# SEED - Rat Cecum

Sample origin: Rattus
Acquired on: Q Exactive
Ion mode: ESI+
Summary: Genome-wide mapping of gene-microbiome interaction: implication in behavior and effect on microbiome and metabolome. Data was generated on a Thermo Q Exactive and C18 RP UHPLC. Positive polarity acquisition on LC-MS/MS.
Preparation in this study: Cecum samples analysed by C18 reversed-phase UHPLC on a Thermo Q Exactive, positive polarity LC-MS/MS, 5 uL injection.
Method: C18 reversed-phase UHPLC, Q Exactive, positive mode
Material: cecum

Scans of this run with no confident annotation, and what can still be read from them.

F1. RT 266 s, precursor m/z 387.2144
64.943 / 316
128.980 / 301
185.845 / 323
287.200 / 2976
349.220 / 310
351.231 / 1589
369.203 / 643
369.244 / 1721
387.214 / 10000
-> Ion C21H32NaO5+, likely [M+Na]+ of C21H32O5; structure open.

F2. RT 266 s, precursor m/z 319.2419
81.070 / 627 <C6H9+>
95.086 / 842 <C7H11+>
107.086 / 501 <C8H11+>
121.101 / 614 <C9H13+>
147.117 / 586 <C11H15+>
157.101 / 528 <C12H13+>
159.117 / 1288 <C12H15+>
173.132 / 792 <C13H17+>
209.133 / 1113 <C16H17+>
211.148 / 859 <C16H19+>
223.148 / 1569 <C17H19+ (loss of C7H12)>
249.164 / 635 <C19H21+ (loss of C5H10)>
263.180 / 1534 <C20H23+ (loss of C4H8)>
319.242 / 10000 <C24H31+ (precursor)>
-> Best ion formula, uncertain: C24H31+. Estimated probability 0.77.

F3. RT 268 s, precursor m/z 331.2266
69.032 / 556
81.070 / 814 <C6H9+>
93.070 / 529 <C7H9+>
118.065 / 493
145.102 / 740 <C11H13+>
161.133 / 698 <C12H17+>
190.171 / 556 <C14H22+•>
200.119 / 522 <C14H16O+•>
207.089 / 617
331.227 / 10000 <C21H31O3+ (precursor)>
-> Ion C21H31O3+, likely [M+H]+ of C21H30O3; structure open. Estimated probability 0.70.
Candidates, with the chance of each: Trestolone acetate, CC(=O)OC1CCC2C3C(C)CC4=CC(=O)CCC4C3CCC12C as [M+H]+ 0.31 | Bezisterim, C#CC1(O)CCC2C3C(O)C=C4CC(O)CCC4(C)C3CCC21C as [M+H]+ 0.15 | CC12CCC(O)CC1CCC1C2C(O)CC2(C)C1CCC2(O)C(=O)CO as [M+H-2H2O]+ 0.10 | CC(=O)OCC12CCC(=O)C=C1CCC1C3CCCC3(C)CCC12 as [M+H]+ 0.05 | other 0.39

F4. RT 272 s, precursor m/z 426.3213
93.070 / 941 <C7H9+>
105.070 / 891 <C8H9+>
121.101 / 964 <C9H13+>
133.101 / 1165 <C10H13+>
145.101 / 975 <C11H13+>
147.117 / 1682 <C11H15+>
149.133 / 908 <C11H17+>
159.117 / 2089 <C12H15+>
161.133 / 1702 <C12H17+>
173.133 / 916 <C13H17+>
337.253 / 3125 <C24H33O+ (loss of H11NO4)>
355.264 / 10000 <C24H35O2+ (loss of H9NO3)>
356.267 / 1616
373.275 / 2893 <C24H37O3+ (loss of 2 H2O + NH3)>
-> [M+NH4]+ of C24H40O5, probably Muricholic acid, CC(CCC(=O)O)C1CCC2C3C(O)C(O)C4CC(O)CCC4(C)C3CCC12C. Estimated probability 0.73.
Candidates for C24H40O5 [M+NH4]+, with the chance of each: Muricholic acid, CC(CCC(=O)O)C1CCC2C3C(O)C(O)C4CC(O)CCC4(C)C3CCC12C 0.73 | CC(CCC(=O)O)C1CCC2C3C(O)CC4CC(O)CCC4(C)C3C(O)CC12C 0.05 | other 0.22

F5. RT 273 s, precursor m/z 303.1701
124.076 / 755 <C7H10NO+>
148.076 / 845 <C9H10NO+>
166.086 / 1444 <C9H12NO2+>
180.101 / 657 <C10H14NO2+>
230.141 / 747
243.149 / 9985 <C15H19N2O+ (loss of C2H4O2)>
244.153 / 1041
267.147 / 229
285.161 / 602
303.170 / 10000 <C17H23N2O3+ (precursor)>
-> [M+H]+ of C17H22N2O3; a weak lead is CCC1=C(C)C(=O)NC1=Cc1[nH]c(C)c(CCC(=O)O)c1C or something close to it. Estimated probability 0.52.
Candidates for C17H22N2O3 [M+H]+, with the chance of each: CCC1=C(C)C(=O)NC1=Cc1[nH]c(C)c(CCC(=O)O)c1C 0.29 | CCC1=C(CC)C(=Cc2[nH]cc(CCC(=O)O)c2C)NC1=O 0.05 | CCC1=C(C)C(=O)NC1=Cc1cc(C)c(CCCC(=O)O)[nH]1 0.04 | other 0.62

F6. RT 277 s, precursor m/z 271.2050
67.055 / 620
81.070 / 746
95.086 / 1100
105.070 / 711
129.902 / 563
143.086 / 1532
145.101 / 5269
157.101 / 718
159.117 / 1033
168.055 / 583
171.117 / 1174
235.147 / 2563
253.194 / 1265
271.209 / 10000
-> Losses from the precursor: H2O to 253.194. Small ions: 171.117 C13H15+, 157.101 C12H13+, 145.101 C11H13+, 143.086 C11H11+, 105.070 C8H9+, 95.086 C7H11+, 81.070 C6H9+, 67.055 C5H7+.

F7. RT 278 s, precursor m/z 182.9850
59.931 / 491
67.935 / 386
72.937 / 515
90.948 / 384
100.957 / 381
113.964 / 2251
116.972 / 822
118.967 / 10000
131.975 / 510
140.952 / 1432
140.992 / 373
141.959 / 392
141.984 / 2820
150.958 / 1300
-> Reads as inorganic or metal-containing ion. Estimated probability 0.80.

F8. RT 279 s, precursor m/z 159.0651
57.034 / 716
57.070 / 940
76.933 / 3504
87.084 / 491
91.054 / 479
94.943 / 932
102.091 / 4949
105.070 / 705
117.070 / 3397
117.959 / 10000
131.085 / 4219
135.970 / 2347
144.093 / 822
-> Reads as inorganic or metal-containing ion. A better scan would help confirm this. Estimated probability 0.78.

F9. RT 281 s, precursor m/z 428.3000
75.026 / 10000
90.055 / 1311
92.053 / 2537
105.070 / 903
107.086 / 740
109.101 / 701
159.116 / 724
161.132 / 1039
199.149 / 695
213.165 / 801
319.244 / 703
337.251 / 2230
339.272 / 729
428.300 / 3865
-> Small ions: 161.132 C12H17+, 159.116 C12H15+, 109.101 C8H13+, 107.086 C8H11+, 105.070 C8H9+, 90.055 C3H8NO2+.

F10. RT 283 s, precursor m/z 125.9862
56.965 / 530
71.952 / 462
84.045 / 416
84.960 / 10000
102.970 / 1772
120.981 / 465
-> Reads as calcium adduct ion (CaC3H4NO2+). Estimated probability 0.65.

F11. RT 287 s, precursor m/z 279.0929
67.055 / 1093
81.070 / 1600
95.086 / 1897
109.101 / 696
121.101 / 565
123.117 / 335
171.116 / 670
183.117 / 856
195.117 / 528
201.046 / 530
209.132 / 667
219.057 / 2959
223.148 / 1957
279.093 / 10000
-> Ion formula C18H16OP+; adduct and structure open.

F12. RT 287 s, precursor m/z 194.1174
58.066 / 1884 <C3H8N+>
70.942 / 508
71.952 / 2246
107.086 / 621 <C8H11+ (loss of C3H5NO2)>
109.101 / 594 <C8H13+ (loss of C3H3NO2)>
111.968 / 2307
112.967 / 481
112.978 / 1046
129.979 / 974
130.989 / 1167
133.101 / 576 <C10H13+ (loss of CH3NO2)>
135.044 / 6021 <C8H7O2+ (loss of C3H9N)>
135.117 / 1266 <C10H15+ (loss of CHNO2)>
194.118 / 10000 <C11H16NO2+ (precursor)>
-> Ion C11H16NO2+, likely [M]+ of C11H16NO2; structure open. Estimated probability 0.78.
Candidates for C11H16NO2 [M]+, with the chance of each: (4-carboxyphenyl)methyl-trimethylazanium, C[N+](C)(C)Cc1ccc(C(=O)O)cc1 0.48 | (3-carboxyphenyl)methyl-trimethylazanium, C[N+](C)(C)Cc1cccc(C(=O)O)c1 0.03 | other 0.49

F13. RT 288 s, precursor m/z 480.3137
75.027 / 10000 <C3H7S+>
92.053 / 3157 <C3H10NS+>
199.148 / 703 <C15H19+>
209.133 / 1312 <C16H17+>
227.143 / 1132 <C16H19O+>
235.148 / 346
317.226 / 1991 <C24H29+>
335.236 / 3938 <C24H31O+>
336.239 / 367
353.247 / 939 <C24H33O2+>
426.285 / 1160
444.293 / 2218 <C27H42NO2S+ (loss of 2 H2O)>
462.303 / 2167 <C27H44NO3S+ (loss of H2O)>
480.313 / 734 <C27H46NO4S+ (precursor)>
-> [M+H]+ of C27H45NO4S; a weak lead is CSCCNC(=O)CCC(C)C1CCC2C3C(=O)CC4CC(O)CCC4(C)C3CC(O)C12C or something close to it. Estimated probability 0.52.
Candidates for C27H45NO4S [M+H]+, with the chance of each: CSCCNC(=O)CCC(C)C1CCC2C3C(=O)CC4CC(O)CCC4(C)C3CC(O)C12C 0.32 | other 0.68

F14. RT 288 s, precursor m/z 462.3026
75.027 / 10000 <C3H7S+>
92.053 / 2357 <C3H10NS+>
98.060 / 549 <C5H8NO+>
209.133 / 1617 <C16H17+>
227.143 / 1479 <C16H19O+>
235.148 / 640 <C18H19+>
253.159 / 474 <C18H21O+>
317.227 / 1991 <C24H29+>
335.237 / 3157 <C24H31O+>
336.240 / 563
353.248 / 798 <C24H33O2+>
426.283 / 1605 <C27H40NOS+ (loss of 2 H2O)>
444.291 / 1716
462.303 / 2382 <C27H44NO3S+ (precursor)>
-> Tentatively CSCCNC(=O)CCC(C)C1CCC2C3C(=O)CC4CC(O)CCC4(C)C3CC(O)C12C (C27H45NO4S, [M+H-H2O]+). Estimated probability 0.57.
Candidates for C27H45NO4S [M+H-H2O]+, with the chance of each: CSCCNC(=O)CCC(C)C1CCC2C3C(=O)CC4CC(O)CCC4(C)C3CC(O)C12C 0.57 | other 0.43

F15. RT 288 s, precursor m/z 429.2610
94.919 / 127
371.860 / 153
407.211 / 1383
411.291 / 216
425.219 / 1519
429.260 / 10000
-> Best ion formula, uncertain: C24H38NaO5+. A better scan would help confirm this.

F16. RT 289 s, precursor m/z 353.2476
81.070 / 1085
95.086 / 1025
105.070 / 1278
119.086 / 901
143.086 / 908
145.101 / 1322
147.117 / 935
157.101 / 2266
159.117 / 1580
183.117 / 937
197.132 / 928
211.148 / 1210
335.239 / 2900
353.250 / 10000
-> Small ions: 159.117 C12H15+, 157.101 C12H13+, 147.117 C11H15+, 145.101 C11H13+, 143.086 C11H11+, 119.086 C9H11+, 105.070 C8H9+, 95.086 C7H11+, 81.070 C6H9+.

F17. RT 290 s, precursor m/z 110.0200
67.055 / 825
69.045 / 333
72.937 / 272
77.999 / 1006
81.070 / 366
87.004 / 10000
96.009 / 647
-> Reads as magnesium adduct ion (MgC2H4N3O+). A better scan would help confirm this. Estimated probability 0.90.

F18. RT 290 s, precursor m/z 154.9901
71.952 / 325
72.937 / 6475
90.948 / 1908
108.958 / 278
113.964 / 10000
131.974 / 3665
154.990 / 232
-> Reads as inorganic or metal-containing ion. Estimated probability 0.80.

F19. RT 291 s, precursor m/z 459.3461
95.086 / 1802 <C7H11+>
97.065 / 1749 <C6H9O+>
107.086 / 968 <C8H11+>
119.086 / 1659 <C9H11+>
121.101 / 801 <C9H13+>
127.075 / 781 <C7H11O2+>
147.117 / 788 <C11H15+>
159.117 / 1837 <C12H15+>
161.133 / 1510 <C12H17+>
162.112 / 10000
163.116 / 787
173.132 / 907 <C13H17+>
175.148 / 2175 <C13H19+>
459.347 / 2167 <C29H47O4+ (precursor)>
-> Best ion formula, uncertain: C29H47O4+. Estimated probability 0.90.

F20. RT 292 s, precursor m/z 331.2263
85.065 / 5078 <C5H9O+>
95.085 / 942 <C7H11+>
113.060 / 3721 <C6H9O2+>
121.101 / 1186 <C9H13+>
135.117 / 1160 <C10H15+>
147.117 / 1072 <C11H15+>
159.117 / 1236 <C12H15+>
171.117 / 1270 <C13H15+>
211.149 / 1016
267.210 / 10000 <C20H27+ (loss of CH2O2 + H2O)>
268.212 / 969
285.220 / 9292
313.216 / 3210 <C21H29O2+ (loss of H2O)>
331.226 / 8647 <C21H31O3+ (precursor)>
-> Ion C21H31O3+, likely [M+H]+ of C21H30O3; structure open. Estimated probability 0.89.
Candidates for C21H30O3 [M+H]+, with the chance of each: 4beta,5beta-Epoxypregnane-3,20-dione, CC(=O)C1CCC2C3CCC45OC4C(=O)CCC5(C)C3CCC12C 0.30 | other 0.70

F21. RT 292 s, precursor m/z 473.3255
119.086 / 2812 <C9H11+>
145.101 / 2930 <C11H13+>
147.117 / 2651 <C11H15+>
149.096 / 6313 <C10H13O+>
149.132 / 2688 <C11H17+>
173.132 / 3044 <C13H17+>
185.132 / 4661 <C14H17+>
187.148 / 4050 <C14H19+>
191.143 / 2935 <C13H19O+>
199.148 / 2705 <C15H19+>
217.159 / 2727 <C15H21O+>
409.226 / 5791
427.236 / 10000
473.324 / 7974 <C29H45O5+ (precursor)>
-> Ion C29H45O5+, likely [M+H]+ of C29H44O5; structure open. A better scan would help confirm this. Estimated probability 0.85.

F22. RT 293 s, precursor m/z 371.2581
81.070 / 1287 <C6H9+>
95.086 / 1320 <C7H11+>
107.085 / 712 <C8H11+>
121.065 / 740 <C8H9O+>
121.101 / 1129 <C9H13+>
133.101 / 1166 <C10H13+>
135.117 / 695 <C10H15+>
147.117 / 641 <C11H15+>
157.101 / 1444 <C12H13+>
159.117 / 1321 <C12H15+>
175.112 / 1720 <C12H15O+>
335.237 / 1382 <C24H31O+ (loss of 2 H2O)>
353.249 / 4341
371.259 / 10000 <C24H35O3+ (precursor)>
-> Ion formula C24H35O3+; adduct and structure open. Estimated probability 1.00.
Candidates for C24H34O3 [M+H]+, with the chance of each: CC(CCC(=O)O)C1CCC2C3C(=O)C=C4C=CCCC4(C)C3CCC12C (in silico) 0.05 | 3-Oxo-5beta-chola-7,9(11)-dien-24-oic Acid, CC(CCC(=O)O)C1CCC2C3=CCC4CC(=O)CCC4(C)C3=CCC21C 0.05 | other 0.90

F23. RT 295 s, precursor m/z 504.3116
56.972 / 127
93.972 / 151 <C2HNNaS+>
122.057 / 743 <C5H9NNaO+>
199.079 / 169 <C10H15O2S+>
288.986 / 155
440.313 / 2168 <C26H43NNaO3+ (loss of CH4OS)>
441.315 / 188
492.309 / 177
504.311 / 10000 <C27H47NNaO4S+ (precursor)>
-> Best ion formula, uncertain: C27H47NNaO4S+. A better scan would help confirm this. Estimated probability 0.69.

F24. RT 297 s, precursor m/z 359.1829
50.060 / 373
50.063 / 381
81.070 / 1176 <C6H9+>
109.102 / 545 <C8H13+>
161.132 / 764 <C12H17+>
341.174 / 919
359.183 / 10000 <C19H28NaO5+ (precursor)>
-> Best ion formula, uncertain: C19H28NaO5+. Estimated probability 0.74.

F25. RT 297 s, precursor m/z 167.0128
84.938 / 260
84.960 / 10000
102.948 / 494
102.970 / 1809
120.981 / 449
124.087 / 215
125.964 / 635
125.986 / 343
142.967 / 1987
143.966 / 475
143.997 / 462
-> Reads as inorganic or metal-containing ion. Estimated probability 0.80.

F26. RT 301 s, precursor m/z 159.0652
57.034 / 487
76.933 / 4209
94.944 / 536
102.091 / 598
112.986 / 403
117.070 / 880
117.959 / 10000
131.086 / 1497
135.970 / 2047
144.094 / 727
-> Reads as inorganic or metal-containing ion. Estimated probability 0.80.

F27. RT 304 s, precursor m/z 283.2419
81.070 / 669 <C6H9+>
95.086 / 769 <C7H11+>
109.101 / 927 <C8H13+>
119.086 / 779 <C9H11+>
133.102 / 798 <C10H13+>
135.116 / 799 <C10H15+>
147.117 / 955 <C11H15+>
159.117 / 1086 <C12H15+>
187.148 / 981 <C14H19+ (loss of C7H12)>
199.150 / 735
201.164 / 962 <C15H21+ (loss of C6H10)>
219.805 / 620
278.343 / 643
283.242 / 10000 <C21H31+ (precursor)>
-> Best ion formula, uncertain: C21H31+. Estimated probability 0.74.
Candidates, with the chance of each: C=CC1CCC2C3C(O)CC4CC(O)CCC4(C)C3CCC12C as [M+H-2H2O]+ 0.31 | 3alpha-hydroxy-5alpha-pregnan-20-one, CC(=O)C1CCC2C3CCC4CC(O)CCC4(C)C3CCC12C as [M+H-2H2O]+ 0.11 | C=CC1CCC2C3CCC4CC(O)CCC4(C)C3CC(O)C12C as [M+H-2H2O]+ 0.10 | Allylestrenol, C=CCC1(O)CCC2C3CCC4=CCCCC4C3CCC21C as [M+H-H2O]+ 0.04 | other 0.44

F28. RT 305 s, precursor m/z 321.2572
95.085 / 631 <C7H11+>
121.101 / 434 <C9H13+>
145.101 / 549 <C11H13+>
149.132 / 436 <C11H17+>
159.117 / 1255 <C12H15+>
173.133 / 656 <C13H17+>
185.132 / 468 <C14H17+>
197.133 / 483 <C15H17+>
199.148 / 486 <C15H19+>
211.147 / 750 <C16H19+>
213.164 / 422 <C16H21+>
225.164 / 587 <C17H21+ (loss of C7H12)>
265.195 / 832 <C20H25+ (loss of C4H8)>
321.258 / 10000 <C24H33+ (precursor)>
-> Best ion formula, uncertain: C24H33+. A better scan would help confirm this. Estimated probability 0.74.

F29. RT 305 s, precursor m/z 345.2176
121.101 / 394
146.060 / 1479 <C9H8NO+>
147.055 / 2905 <C8H7N2O+>
161.070 / 529 <C9H9N2O+>
161.133 / 413 <C12H17+>
205.061 / 452 <C10H9N2O3+>
206.069 / 447
219.077 / 664 <C11H11N2O3+>
255.210 / 4011 <C19H27+ (loss of CH2N2O3)>
273.220 / 1143 <C19H29O+ (loss of CN2O2)>
284.200 / 2527 <C19H26NO+ (loss of CH3NO2)>
285.196 / 10000 <C18H25N2O+ (loss of C2H4O2)>
309.259 / 369
345.217 / 8540 <C20H29N2O3+ (precursor)>
-> Ion C20H29N2O3+, likely [M+H]+ of C20H28N2O3; structure open. A better scan would help confirm this. Estimated probability 0.79.
